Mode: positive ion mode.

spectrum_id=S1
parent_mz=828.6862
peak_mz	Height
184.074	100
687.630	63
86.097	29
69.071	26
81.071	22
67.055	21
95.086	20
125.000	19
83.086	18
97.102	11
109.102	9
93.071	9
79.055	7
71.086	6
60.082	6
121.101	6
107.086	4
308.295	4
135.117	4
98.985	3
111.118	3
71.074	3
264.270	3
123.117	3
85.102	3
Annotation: C48H95NO7P+; most likely C48H94NO7P as [M+H]+. No structure assigned. A better scan would help confirm this. Estimated probability 0.73. The spectrum may be mixed. Observed at 7.8 min. CE 40.
Fragment ions: 60.082 = C3H10N+; 67.055 = C5H7+; 69.071 = C5H9+; 71.086 = C5H11+; 79.055 = C6H7+; 81.071 = C6H9+; 83.086 = C6H11+; 86.097 = C5H12N+; 93.071 = C7H9+; 95.086 = C7H11+; 97.102 = C7H13+; 107.086 = C8H11+; 109.102 = C8H13+; 121.101 = C9H13+; 125.000 = C2H6O4P+; 135.117 = C10H15+; 184.074 = C5H15NO4P+

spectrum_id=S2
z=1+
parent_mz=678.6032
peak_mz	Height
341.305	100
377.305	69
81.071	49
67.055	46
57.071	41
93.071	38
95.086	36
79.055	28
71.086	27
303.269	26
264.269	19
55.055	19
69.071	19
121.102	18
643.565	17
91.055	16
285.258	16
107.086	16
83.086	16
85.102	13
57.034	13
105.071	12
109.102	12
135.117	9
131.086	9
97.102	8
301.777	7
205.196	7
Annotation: Composition C42H80NO5+; not identified further. Estimated probability 0.92. Observed at 7.8 min. CE 40.
Fragment ions: 55.055 = C4H7+; 57.034 = C3H5O+; 57.071 = C4H9+; 67.055 = C5H7+; 69.071 = C5H9+; 71.086 = C5H11+; 79.055 = C6H7+; 81.071 = C6H9+; 83.086 = C6H11+; 85.102 = C6H13+; 91.055 = C7H7+; 93.071 = C7H9+; 95.086 = C7H11+; 97.102 = C7H13+; 105.071 = C8H9+; 107.086 = C8H11+; 109.102 = C8H13+; 121.102 = C9H13+; 131.086 = C10H11+; 135.117 = C10H15+; 205.196 = C15H25+; 303.269 = C21H35O+

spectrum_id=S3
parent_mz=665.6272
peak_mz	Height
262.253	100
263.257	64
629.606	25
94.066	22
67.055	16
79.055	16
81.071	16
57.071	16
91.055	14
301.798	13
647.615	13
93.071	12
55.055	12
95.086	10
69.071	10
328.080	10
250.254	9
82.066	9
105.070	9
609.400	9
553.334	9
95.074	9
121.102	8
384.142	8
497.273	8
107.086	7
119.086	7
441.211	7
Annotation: Composition C42H82NO4+; not identified further. The selected precursor is its M+1 isotope peak. Observed at 7.8 min. CE 40.

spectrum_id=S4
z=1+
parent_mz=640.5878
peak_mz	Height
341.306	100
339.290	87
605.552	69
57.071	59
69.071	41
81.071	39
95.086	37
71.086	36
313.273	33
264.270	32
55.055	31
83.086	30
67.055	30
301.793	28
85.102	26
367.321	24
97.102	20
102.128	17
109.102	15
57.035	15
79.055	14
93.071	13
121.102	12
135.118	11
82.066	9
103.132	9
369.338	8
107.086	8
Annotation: Composition C39H78NO5+; not identified further. Class: Glycerolipids. Estimated probability 0.99. Observed at 7.8 min. CE 40.
Fragment ions: 55.055 = C4H7+; 57.035 = C3H5O+; 57.071 = C4H9+; 67.055 = C5H7+; 69.071 = C5H9+; 71.086 = C5H11+; 79.055 = C6H7+; 81.071 = C6H9+; 83.086 = C6H11+; 85.102 = C6H13+; 93.071 = C7H9+; 95.086 = C7H11+; 97.102 = C7H13+; 107.086 = C8H11+; 109.102 = C8H13+; 121.102 = C9H13+; 135.118 = C10H15+; 264.270 = C18H34N+; 339.290 = C21H39O3+; 369.338 = C23H45O3+

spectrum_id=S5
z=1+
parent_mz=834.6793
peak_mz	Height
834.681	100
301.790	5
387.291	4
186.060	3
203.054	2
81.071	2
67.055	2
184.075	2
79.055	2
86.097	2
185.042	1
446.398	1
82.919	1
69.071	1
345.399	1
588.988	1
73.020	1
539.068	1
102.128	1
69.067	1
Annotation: Fragments with one fitting formula: 102.128 C6H16N+, 86.097 C5H12N+, 81.071 C6H9+, 79.055 C6H7+, 69.071 C5H9+. Observed at 7.8 min. CE 40.

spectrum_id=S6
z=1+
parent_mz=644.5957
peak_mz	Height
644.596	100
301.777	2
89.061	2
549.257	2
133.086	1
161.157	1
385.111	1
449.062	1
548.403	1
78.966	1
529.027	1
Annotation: Composition C40H79NNaO3+; not identified further. This ion alone may not settle the call. Observed at 7.8 min. CE 40.

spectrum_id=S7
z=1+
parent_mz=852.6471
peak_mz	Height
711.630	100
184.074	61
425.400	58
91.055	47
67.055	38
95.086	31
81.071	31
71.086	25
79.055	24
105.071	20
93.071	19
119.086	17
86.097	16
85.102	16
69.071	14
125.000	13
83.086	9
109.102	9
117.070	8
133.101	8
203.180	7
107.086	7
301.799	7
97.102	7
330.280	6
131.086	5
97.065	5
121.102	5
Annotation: Composition C49H91NO8P+; not identified further. Estimated probability 0.97. Observed at 7.8 min. CE 40.
Fragment ions: 67.055 = C5H7+; 69.071 = C5H9+; 71.086 = C5H11+; 79.055 = C6H7+; 81.071 = C6H9+; 83.086 = C6H11+; 85.102 = C6H13+; 86.097 = C5H12N+; 91.055 = C7H7+; 93.071 = C7H9+; 95.086 = C7H11+; 97.065 = C6H9O+; 97.102 = C7H13+; 105.071 = C8H9+; 107.086 = C8H11+; 109.102 = C8H13+; 117.070 = C9H9+; 119.086 = C9H11+; 121.102 = C9H13+; 125.000 = C2H6O4P+; 131.086 = C10H11+; 133.101 = C10H13+; 184.074 = C5H15NO4P+; 203.180 = C15H23+; 330.280 = C22H36NO+

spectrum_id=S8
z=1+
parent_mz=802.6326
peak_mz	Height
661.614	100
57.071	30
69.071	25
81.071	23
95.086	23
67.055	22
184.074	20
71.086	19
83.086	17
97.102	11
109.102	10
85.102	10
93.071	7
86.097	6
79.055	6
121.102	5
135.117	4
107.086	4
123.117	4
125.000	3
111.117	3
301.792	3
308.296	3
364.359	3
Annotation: Composition C45H89NO8P+; not identified further. Class: Glycerophospholipids. Estimated probability 0.99. Observed at 7.7 min. CE 40.
Fragment ions: 57.071 = C4H9+; 67.055 = C5H7+; 69.071 = C5H9+; 71.086 = C5H11+; 79.055 = C6H7+; 81.071 = C6H9+; 83.086 = C6H11+; 85.102 = C6H13+; 86.097 = C5H12N+; 93.071 = C7H9+; 95.086 = C7H11+; 97.102 = C7H13+; 109.102 = C8H13+; 121.102 = C9H13+; 135.117 = C10H15+; 184.074 = C5H15NO4P+

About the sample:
Organism or sample type: Homo sapiens
MS platform: Thermo Q Exactive HF hybrid Orbitrap
Study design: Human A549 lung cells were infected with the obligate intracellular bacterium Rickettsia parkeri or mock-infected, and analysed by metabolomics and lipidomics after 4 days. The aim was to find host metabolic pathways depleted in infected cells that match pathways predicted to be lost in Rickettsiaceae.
Treatment: mock infection (DMEM only)
Material: A549 cells
Time: 4 days
Strain: A549
Dataset: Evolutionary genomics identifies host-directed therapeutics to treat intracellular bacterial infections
